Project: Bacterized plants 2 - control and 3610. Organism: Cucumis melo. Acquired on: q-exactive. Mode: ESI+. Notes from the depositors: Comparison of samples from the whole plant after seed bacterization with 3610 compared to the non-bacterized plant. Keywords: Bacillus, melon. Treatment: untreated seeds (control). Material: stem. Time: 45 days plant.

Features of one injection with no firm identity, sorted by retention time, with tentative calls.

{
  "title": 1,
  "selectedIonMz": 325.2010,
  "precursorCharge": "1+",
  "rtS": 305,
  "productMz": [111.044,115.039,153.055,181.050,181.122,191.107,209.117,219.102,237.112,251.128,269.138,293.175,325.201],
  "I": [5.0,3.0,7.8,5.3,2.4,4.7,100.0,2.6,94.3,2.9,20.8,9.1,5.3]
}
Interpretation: C18H29O5+; most likely C18H28O5 as [M+H]+. No structure assigned.
Peak assignments: 325.201 C18H29O5+ precursor | 293.175 C17H25O4+ (CH4O lost) | 269.138 C14H21O5+ (C4H8 lost) | 237.112 C13H17O4+ (C5H12O lost) | 209.117 C12H17O3+ | 191.107 C12H15O2+ | 181.050 C9H9O4+ | 153.055 C8H9O3+ | 111.044 C6H7O2+

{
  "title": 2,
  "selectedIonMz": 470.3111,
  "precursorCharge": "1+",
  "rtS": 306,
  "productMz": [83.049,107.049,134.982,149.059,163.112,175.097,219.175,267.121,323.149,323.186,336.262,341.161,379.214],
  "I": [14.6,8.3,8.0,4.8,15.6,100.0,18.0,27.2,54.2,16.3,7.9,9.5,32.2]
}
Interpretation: C25H44NO7+; most likely C25H40O7 as [M+NH4]+. No structure assigned.
Chance of each structure for C25H40O7 [M+NH4]+: CCC(=O)OCC(CO)(CO)COC(=O)CCc1cc(C(C)(C)C)c(O)c(C(C)(C)C)c1 (in silico) (0.20) | not listed (0.80)
Peak assignments: 323.186 C18H27O5+ | 219.175 C15H23O+ | 175.097 C8H15O4+ | 163.112 C11H15O+ | 149.059 C9H9O2+ | 107.049 C7H7O+ | 83.049 C5H7O+

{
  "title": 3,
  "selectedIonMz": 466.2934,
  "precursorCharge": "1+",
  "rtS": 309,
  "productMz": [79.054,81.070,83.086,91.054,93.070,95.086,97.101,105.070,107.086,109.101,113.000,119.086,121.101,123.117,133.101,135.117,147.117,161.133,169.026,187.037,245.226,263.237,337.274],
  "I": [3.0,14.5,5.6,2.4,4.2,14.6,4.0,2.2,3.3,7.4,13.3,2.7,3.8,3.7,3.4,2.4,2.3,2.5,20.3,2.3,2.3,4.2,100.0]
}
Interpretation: [M+NH4]+ of C22H41O7P; a weak lead is CCCCCC=CCC=CCCCCCCCC(=O)OCC(O)COP(=O)(O)OC or something close to it. Likely class: Glycerophospholipids.
Chance of each structure for C22H41O7P [M+NH4]+: CCCCCC=CCC=CCCCCCCCC(=O)OCC(O)COP(=O)(O)OC (0.52) | CCCCCC=CCC=CCCCCCCCC(=O)OC(CO)COP(=O)(O)OC (in silico) (0.04) | not listed (0.44)
Peak assignments: 337.274 C21H37O3+ | 263.237 C18H31O+ | 169.026 C4H10O5P+ | 113.000 CH6O4P+ | 109.101 C8H13+ | 95.086 C7H11+ | 93.070 C7H9+ | 83.086 C6H11+ | 81.070 C6H9+

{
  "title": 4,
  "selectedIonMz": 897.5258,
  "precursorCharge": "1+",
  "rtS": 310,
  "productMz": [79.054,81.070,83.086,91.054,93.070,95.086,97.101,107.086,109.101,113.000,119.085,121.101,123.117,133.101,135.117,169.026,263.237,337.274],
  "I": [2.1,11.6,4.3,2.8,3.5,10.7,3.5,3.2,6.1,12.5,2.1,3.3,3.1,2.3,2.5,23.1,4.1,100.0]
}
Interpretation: C44H83O14P2+; most likely C22H41O7P as [2M+H]+. No structure assigned. Another ion of the same compound would help confirm this.
Peak assignments: 337.274 C21H37O3+ | 263.237 C18H31O+ | 169.026 C4H10O5P+ | 113.000 CH6O4P+ | 109.101 C8H13+ | 95.086 C7H11+ | 83.086 C6H11+ | 81.070 C6H9+

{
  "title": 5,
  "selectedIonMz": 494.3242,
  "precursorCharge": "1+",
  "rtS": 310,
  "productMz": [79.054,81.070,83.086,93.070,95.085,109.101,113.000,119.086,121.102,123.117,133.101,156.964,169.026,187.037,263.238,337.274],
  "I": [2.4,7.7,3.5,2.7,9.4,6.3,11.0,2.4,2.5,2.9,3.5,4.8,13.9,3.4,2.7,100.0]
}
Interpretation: Ion formula probably C24H49NO7P+.
Peak assignments: 337.274 C21H37O3+ | 169.026 C4H10O5P+ | 113.000 CH6O4P+ | 109.101 C8H13+ | 95.085 C7H11+ | 81.070 C6H9+

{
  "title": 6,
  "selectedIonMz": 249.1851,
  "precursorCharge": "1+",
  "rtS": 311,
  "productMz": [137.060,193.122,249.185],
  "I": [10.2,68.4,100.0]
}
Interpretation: [M+H]+ of C16H24O2, probably 3',5'-Bis(tert-butyl)-4'-hydroxyacetophenone, CC(=O)c1cc(C(C)(C)C)c(O)c(C(C)(C)C)c1.
Chance of each structure for C16H24O2 [M+H]+: 3',5'-Bis(tert-butyl)-4'-hydroxyacetophenone, CC(=O)c1cc(C(C)(C)C)c(O)c(C(C)(C)C)c1 (0.86) | 1-(3,5-dibutyl-4-hydroxyphenyl)ethanone, CCCCc1cc(C(C)=O)cc(CCCC)c1O (0.04) | not listed (0.10)
Peak assignments: 249.185 C16H25O2+ precursor | 193.122 C12H17O2+ (C4H8 lost) | 137.060 C8H9O2+

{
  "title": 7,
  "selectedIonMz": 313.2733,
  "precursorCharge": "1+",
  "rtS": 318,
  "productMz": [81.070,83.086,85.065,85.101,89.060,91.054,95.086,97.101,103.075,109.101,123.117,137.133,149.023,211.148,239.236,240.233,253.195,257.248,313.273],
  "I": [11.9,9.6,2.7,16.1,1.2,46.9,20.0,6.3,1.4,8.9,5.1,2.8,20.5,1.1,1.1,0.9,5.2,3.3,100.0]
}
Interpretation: Likely the lipid MG 16:0 (C19H38O4, [M+H-H2O]+).
Peak assignments: 313.273 C19H37O3+ precursor | 257.248 C16H33O2+ (C3H4O lost) | 137.133 C10H17+ | 123.117 C9H15+ | 109.101 C8H13+ | 97.101 C7H13+ | 95.086 C7H11+ | 91.054 C7H7+ | 85.101 C6H13+ | 85.065 C5H9O+ | 83.086 C6H11+ | 81.070 C6H9+

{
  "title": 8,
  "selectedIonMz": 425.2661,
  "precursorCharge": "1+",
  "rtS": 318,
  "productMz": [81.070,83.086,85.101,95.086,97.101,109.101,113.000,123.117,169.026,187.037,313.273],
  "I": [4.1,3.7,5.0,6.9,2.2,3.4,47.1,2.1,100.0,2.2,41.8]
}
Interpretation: [M+H]+ of C20H41O7P; a weak lead is CCCCCCCCCCCCCCCC(=O)OCC(O)COP(=O)(O)OC or something close to it. Likely class: Glycerophospholipids.
Chance of each structure for C20H41O7P [M+H]+: CCCCCCCCCCCCCCCC(=O)OCC(O)COP(=O)(O)OC (0.62) | CCCCCCCCCCCCCCCC(=O)OC(CO)COP(=O)(O)OC (in silico) (0.05) | not listed (0.33)
Peak assignments: 313.273 C19H37O3+ | 169.026 C4H10O5P+ | 113.000 CH6O4P+ | 95.086 C7H11+ | 85.101 C6H13+ | 81.070 C6H9+

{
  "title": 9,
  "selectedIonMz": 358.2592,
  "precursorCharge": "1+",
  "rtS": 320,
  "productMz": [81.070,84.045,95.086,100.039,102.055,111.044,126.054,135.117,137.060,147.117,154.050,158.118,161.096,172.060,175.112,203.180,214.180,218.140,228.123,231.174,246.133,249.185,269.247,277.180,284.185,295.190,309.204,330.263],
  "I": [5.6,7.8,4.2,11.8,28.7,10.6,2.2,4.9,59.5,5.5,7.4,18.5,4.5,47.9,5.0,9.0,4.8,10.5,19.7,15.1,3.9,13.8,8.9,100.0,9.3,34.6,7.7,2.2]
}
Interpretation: Ion formula probably C19H36NO5+.
Peak assignments: 295.190 C17H27O4+ (C2H9NO lost) | 284.185 C15H26NO4+ (C4H10O lost) | 277.180 C17H25O3+ (C2H11NO2 lost) | 269.247 C17H33O2+ (C2H3NO3 lost) | 249.185 C16H25O2+ | 231.174 C16H23O+ | 228.123 C11H18NO4+ | 218.140 C10H20NO4+ | 214.180 C12H24NO2+ | 175.112 C12H15O+ | 172.060 C7H10NO4+ | 161.096 C11H13O+ | 158.118 C8H16NO2+ | 154.050 C7H8NO3+ | 147.117 C11H15+ | 137.060 C8H9O2+ | 135.117 C10H15+ | 111.044 C6H7O2+ | 95.086 C7H11+ | 81.070 C6H9+

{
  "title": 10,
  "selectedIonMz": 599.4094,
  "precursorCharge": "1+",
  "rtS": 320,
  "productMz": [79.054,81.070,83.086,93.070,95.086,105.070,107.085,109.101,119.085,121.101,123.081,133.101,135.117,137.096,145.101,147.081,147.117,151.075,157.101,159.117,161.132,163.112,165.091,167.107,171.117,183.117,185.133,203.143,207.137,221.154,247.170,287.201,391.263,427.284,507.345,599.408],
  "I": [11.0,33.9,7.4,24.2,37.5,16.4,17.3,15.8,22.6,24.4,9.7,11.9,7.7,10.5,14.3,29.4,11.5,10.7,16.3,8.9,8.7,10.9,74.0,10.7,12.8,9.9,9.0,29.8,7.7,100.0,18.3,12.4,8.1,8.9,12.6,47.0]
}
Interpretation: Ion formula probably C40H55O4+.
Peak assignments: 599.408 C40H55O4+ precursor | 427.284 C27H39O4+ | 391.263 C27H35O2+ | 287.201 C19H27O2+ | 247.170 C16H23O2+ | 221.154 C14H21O2+ | 207.137 C13H19O2+ | 203.143 C14H19O+ | 185.133 C14H17+ | 183.117 C14H15+ | 171.117 C13H15+ | 167.107 C10H15O2+ | 165.091 C10H13O2+ | 163.112 C11H15O+ | 161.132 C12H17+ | 159.117 C12H15+ | 157.101 C12H13+ | 151.075 C9H11O2+ | 147.117 C11H15+ | 147.081 C10H11O+ | 145.101 C11H13+ | 137.096 C9H13O+ | 135.117 C10H15+ | 133.101 C10H13+ | 123.081 C8H11O+ | 121.101 C9H13+ | 119.085 C9H11+ | 109.101 C8H13+ | 107.085 C8H11+ | 105.070 C8H9+ | 95.086 C7H11+ | 93.070 C7H9+ | 83.086 C6H11+ | 81.070 C6H9+ | 79.054 C6H7+

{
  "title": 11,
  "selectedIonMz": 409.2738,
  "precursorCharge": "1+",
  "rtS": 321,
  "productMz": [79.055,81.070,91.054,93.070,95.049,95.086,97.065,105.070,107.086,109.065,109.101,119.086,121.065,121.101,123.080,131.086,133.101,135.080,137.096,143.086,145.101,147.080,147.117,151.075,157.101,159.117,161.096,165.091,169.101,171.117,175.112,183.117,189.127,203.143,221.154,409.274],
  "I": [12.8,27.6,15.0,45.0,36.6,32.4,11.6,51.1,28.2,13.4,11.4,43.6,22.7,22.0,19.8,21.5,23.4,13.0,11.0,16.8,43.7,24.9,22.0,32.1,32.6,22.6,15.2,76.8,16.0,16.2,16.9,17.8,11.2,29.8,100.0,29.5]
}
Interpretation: C27H37O3+; most likely C27H36O3 as [M+H]+. No structure assigned. Likely class: Prenol lipids.
Chance of each structure for C27H36O3 [M+H]+: Apo-10'-violaxanthal, CC(C=CC=O)=CC=CC=C(C)C=CC=C(C)C=CC12OC1(C)CC(O)CC2(C)C (0.23) | CC(C=CC=O)=CC=CC=C(C)C=CC=C(C)C1C=C2C(C)(C)CC(O)CC2(C)O1 (in silico) (0.05) | CC(=O)CCCC(C)(C)C(=O)C=CC(C)=CC=CC(C)=CC=CC=C(C)C=CC=O (0.03) | not listed (0.69)
Peak assignments: 409.274 C27H37O3+ precursor | 221.154 C14H21O2+ | 203.143 C14H19O+ | 189.127 C13H17O+ | 183.117 C14H15+ | 175.112 C12H15O+ | 171.117 C13H15+ | 169.101 C13H13+ | 165.091 C10H13O2+ | 161.096 C11H13O+ | 159.117 C12H15+ | 157.101 C12H13+ | 151.075 C9H11O2+ | 147.117 C11H15+ | 147.080 C10H11O+ | 145.101 C11H13+ | 143.086 C11H11+ | 137.096 C9H13O+ | 135.080 C9H11O+ | 133.101 C10H13+ | 131.086 C10H11+ | 123.080 C8H11O+ | 121.101 C9H13+ | 121.065 C8H9O+ | 119.086 C9H11+ | 109.101 C8H13+ | 109.065 C7H9O+ | 107.086 C8H11+ | 105.070 C8H9+ | 97.065 C6H9O+ | 95.086 C7H11+ | 95.049 C6H7O+ | 93.070 C7H9+ | 91.054 C7H7+ | 81.070 C6H9+ | 79.055 C6H7+

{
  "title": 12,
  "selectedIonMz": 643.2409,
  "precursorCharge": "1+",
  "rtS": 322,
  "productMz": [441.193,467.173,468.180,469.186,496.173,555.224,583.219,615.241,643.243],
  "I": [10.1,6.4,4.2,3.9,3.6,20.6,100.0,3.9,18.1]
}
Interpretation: C34H35N4O9+; most likely C34H34N4O9 as [M+H]+. No structure assigned.
Peak assignments: 643.243 C34H35N4O9+ precursor | 583.219 C32H31N4O7+ (C2H4O2 lost) | 555.224 C31H31N4O6+ (C3H4O3 lost) | 468.180 C29H26NO5+ | 467.173 C27H23N4O4+ | 441.193 C26H25N4O3+

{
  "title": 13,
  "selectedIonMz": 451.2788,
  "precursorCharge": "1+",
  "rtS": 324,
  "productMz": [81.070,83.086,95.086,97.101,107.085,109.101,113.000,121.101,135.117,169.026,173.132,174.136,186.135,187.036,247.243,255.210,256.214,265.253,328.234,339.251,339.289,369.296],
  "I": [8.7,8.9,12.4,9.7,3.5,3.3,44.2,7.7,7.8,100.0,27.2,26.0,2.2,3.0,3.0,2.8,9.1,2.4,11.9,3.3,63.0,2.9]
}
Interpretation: Small ions: 173.132 C13H17+, 135.117 C10H15+, 121.101 C9H13+, 97.101 C7H13+, 95.086 C7H11+, 83.086 C6H11+, 81.070 C6H9+.

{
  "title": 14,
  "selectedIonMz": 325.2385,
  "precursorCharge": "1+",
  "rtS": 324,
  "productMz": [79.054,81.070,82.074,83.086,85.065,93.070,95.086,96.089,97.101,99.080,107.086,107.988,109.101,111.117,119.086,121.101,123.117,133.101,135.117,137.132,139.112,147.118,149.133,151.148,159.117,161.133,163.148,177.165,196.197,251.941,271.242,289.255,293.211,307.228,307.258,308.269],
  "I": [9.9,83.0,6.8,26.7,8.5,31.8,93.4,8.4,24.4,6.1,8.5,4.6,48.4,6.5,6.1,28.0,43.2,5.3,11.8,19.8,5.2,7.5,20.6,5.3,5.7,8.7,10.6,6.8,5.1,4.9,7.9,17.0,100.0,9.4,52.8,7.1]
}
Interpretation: Tentatively the lipid FA 18:3;O2 methyl ester (C19H32O4, [M+H]+).
Peak assignments: 307.228 C19H31O3+ (H2O lost) | 293.211 C18H29O3+ (CH4O lost) | 177.165 C13H21+ | 163.148 C12H19+ | 161.133 C12H17+ | 159.117 C12H15+ | 151.148 C11H19+ | 149.133 C11H17+ | 139.112 C9H15O+ | 137.132 C10H17+ | 135.117 C10H15+ | 133.101 C10H13+ | 123.117 C9H15+ | 121.101 C9H13+ | 119.086 C9H11+ | 111.117 C8H15+ | 109.101 C8H13+ | 107.086 C8H11+ | 99.080 C6H11O+ | 97.101 C7H13+ | 95.086 C7H11+ | 93.070 C7H9+ | 85.065 C5H9O+ | 83.086 C6H11+ | 81.070 C6H9+ | 79.054 C6H7+

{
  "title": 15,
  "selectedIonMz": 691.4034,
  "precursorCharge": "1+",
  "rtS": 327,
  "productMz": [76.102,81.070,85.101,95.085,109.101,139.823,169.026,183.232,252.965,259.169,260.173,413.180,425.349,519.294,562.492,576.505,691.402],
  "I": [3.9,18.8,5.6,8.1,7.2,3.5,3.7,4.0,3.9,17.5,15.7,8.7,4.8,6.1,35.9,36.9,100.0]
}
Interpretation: Ion formula probably C36H60NaO11+. This scan alone may not settle the call.
